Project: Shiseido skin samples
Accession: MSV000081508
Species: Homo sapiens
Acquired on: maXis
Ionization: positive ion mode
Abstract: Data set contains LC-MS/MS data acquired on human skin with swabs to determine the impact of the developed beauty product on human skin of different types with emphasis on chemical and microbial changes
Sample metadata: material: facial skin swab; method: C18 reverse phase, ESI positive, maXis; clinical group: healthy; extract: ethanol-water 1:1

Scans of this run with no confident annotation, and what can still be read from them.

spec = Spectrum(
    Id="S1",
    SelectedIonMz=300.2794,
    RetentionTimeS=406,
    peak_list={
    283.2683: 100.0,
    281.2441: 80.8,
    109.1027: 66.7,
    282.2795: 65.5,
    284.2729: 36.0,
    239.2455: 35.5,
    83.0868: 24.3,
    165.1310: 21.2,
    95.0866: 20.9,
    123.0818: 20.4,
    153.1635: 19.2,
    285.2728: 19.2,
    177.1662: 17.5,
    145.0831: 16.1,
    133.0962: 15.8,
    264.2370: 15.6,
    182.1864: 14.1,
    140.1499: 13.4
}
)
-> Fragments with one fitting formula: 95.0866 C7H11+, 83.0868 C6H11+.

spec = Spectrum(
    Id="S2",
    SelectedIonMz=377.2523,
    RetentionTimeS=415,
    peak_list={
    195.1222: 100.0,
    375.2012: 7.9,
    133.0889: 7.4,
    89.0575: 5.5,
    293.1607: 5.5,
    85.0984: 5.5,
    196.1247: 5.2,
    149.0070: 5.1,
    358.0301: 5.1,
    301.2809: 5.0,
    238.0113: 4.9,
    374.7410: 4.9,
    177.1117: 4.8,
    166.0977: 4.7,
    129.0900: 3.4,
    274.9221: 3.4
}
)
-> Candidate ion formulas, none certain: C19H37O7+ 0.26.

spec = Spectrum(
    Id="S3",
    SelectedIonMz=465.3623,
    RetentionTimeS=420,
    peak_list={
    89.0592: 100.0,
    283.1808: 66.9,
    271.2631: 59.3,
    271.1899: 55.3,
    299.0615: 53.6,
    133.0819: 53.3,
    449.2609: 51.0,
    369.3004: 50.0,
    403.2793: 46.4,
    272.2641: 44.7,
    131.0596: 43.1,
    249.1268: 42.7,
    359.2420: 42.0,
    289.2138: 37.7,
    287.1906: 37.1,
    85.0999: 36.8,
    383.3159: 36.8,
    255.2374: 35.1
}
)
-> Fragments with one fitting formula: 89.0592 C4H9O2+, 85.0999 C6H13+.

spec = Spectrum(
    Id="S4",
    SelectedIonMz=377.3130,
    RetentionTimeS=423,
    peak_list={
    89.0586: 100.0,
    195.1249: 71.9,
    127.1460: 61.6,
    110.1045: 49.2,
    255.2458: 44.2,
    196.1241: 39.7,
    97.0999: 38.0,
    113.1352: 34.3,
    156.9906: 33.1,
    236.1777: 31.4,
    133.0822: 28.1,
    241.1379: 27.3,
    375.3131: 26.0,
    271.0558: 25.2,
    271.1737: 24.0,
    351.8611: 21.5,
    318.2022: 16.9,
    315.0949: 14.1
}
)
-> Fragments with one fitting formula: 97.0999 C7H13+, 89.0586 C4H9O2+.

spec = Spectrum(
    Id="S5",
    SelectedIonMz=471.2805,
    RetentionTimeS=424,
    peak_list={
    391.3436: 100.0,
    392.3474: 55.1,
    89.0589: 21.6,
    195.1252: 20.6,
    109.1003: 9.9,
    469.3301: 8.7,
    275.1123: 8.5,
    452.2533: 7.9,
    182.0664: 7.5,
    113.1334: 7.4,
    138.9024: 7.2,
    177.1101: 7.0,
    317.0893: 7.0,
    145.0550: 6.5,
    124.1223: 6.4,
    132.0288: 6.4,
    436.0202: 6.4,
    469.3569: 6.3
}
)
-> Fragments with one fitting formula: 113.1334 C8H17+, 89.0589 C4H9O2+.

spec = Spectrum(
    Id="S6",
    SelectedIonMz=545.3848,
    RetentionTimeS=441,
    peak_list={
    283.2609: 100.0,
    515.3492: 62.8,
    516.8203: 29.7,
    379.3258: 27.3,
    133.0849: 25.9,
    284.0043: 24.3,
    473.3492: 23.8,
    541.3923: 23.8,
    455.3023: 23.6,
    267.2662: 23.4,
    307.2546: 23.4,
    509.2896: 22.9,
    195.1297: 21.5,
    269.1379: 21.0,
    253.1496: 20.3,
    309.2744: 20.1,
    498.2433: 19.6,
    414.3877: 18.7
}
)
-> No confident match or formula.

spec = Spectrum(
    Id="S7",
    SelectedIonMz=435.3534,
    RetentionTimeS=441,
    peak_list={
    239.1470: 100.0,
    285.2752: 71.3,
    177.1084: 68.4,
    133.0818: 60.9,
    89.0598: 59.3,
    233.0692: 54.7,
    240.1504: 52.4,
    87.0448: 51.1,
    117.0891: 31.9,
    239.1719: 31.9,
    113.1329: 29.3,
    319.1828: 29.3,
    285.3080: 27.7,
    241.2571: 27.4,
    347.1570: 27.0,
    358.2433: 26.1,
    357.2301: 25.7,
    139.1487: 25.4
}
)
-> Fragments with one fitting formula: 139.1487 C10H19+, 113.1329 C8H17+, 89.0598 C4H9O2+, 87.0448 C4H7O2+.

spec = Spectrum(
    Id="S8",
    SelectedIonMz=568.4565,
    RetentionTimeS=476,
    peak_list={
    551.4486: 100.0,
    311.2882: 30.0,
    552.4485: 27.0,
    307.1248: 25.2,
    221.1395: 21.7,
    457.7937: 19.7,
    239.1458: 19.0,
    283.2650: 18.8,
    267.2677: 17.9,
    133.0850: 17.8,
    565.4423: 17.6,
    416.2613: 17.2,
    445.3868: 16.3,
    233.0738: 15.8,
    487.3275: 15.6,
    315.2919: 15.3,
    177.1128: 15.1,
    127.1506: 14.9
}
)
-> Ion formula probably C33H62NO6+. This spectrum alone may not be enough to confirm it.

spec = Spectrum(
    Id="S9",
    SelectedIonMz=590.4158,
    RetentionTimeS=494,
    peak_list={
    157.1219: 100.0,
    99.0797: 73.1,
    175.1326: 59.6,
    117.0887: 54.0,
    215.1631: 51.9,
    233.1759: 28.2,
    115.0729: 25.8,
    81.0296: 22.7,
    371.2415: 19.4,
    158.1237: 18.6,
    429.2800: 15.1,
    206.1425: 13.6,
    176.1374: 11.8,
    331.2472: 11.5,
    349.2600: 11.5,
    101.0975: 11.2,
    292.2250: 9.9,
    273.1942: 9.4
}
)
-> Candidate ion formulas, none certain: C33H56N3O6+ 0.10.
